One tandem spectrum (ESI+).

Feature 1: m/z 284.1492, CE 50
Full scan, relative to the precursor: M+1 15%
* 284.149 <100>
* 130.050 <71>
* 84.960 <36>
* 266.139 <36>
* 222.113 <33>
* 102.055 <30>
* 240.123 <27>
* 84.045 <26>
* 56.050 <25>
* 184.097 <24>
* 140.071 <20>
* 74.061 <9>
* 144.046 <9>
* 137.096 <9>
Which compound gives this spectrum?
Ion formula probably C14H22NO5+. Estimated probability 0.83. tR 2.2 min.
Annotated peaks: m/z 56.050 C3H6N+; m/z 74.061 C3H8NO+; m/z 84.045 C4H6NO+; m/z 102.055 C4H8NO2+ (C10H14O3 lost); m/z 130.050 C5H8NO3+ (C9H14O2 lost); m/z 137.096 C9H13O+ (C5H9NO4 lost); m/z 140.071 C7H10NO2+ (C7H12O3 lost); m/z 184.097 C9H14NO3+ (C5H8O2 lost); m/z 222.113 C12H16NO3+ (C2H6O2 lost); m/z 240.123 C12H18NO4+ (C2H4O lost); m/z 284.149 C14H22NO5+ (precursor)

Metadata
Acquired on: Thermo Q Exactive HF hybrid Orbitrap
Study design: Particulate metabolites were measured in surface seawater near the Hawaiian coast during a volcanic eruption. Stations differ in impact from lava-driven upwelling, with one station inside a phytoplankton bloom and another oligotrophic. The study asks how community metabolism differs between them.
Sample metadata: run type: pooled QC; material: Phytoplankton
Data set: Kīlauea lava fuels phytoplankton bloom in the North Pacific Ocean - study of particulate metabolites
